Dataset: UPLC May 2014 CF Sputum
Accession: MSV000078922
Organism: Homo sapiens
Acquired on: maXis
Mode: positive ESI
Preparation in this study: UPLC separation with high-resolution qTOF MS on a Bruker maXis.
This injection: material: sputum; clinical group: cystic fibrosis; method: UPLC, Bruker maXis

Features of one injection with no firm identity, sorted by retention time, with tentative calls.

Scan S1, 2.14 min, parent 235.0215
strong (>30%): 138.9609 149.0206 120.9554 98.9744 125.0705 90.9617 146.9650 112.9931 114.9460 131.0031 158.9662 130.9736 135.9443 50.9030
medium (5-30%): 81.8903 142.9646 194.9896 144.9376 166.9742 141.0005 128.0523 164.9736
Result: Likely inorganic or metal-containing ion. Estimated probability 0.65.

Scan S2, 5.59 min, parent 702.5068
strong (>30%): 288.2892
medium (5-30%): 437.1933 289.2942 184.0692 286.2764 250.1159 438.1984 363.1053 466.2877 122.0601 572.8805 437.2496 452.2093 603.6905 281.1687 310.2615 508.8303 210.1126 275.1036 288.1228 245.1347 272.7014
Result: A weak lead: PC 30:2, C38H72NO8P, [M+H]+. Estimated probability 0.59.
Peak formulas, by exact mass: 122.0601 C7H8NO+; 210.1126 C11H16NO3+; 245.1347 C19H17+; 275.1036 C12H20O5P+; 286.2764 C17H36NO2+; 288.2892 C17H38NO2+

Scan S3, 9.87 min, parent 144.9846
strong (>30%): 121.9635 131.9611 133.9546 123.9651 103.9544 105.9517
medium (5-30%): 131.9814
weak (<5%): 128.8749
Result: Likely inorganic or metal-containing ion. Estimated probability 0.80.

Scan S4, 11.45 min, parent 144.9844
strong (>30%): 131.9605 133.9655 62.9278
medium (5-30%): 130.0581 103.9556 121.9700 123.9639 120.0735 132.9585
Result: Likely inorganic or metal-containing ion. Estimated probability 0.80.

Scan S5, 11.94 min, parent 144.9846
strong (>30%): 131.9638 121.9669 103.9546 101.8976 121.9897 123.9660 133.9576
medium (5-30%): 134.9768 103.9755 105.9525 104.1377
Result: Likely inorganic or metal-containing ion. Estimated probability 0.80.

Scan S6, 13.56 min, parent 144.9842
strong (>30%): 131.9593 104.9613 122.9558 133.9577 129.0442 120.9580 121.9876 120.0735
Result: Likely inorganic or metal-containing ion. Estimated probability 0.65.
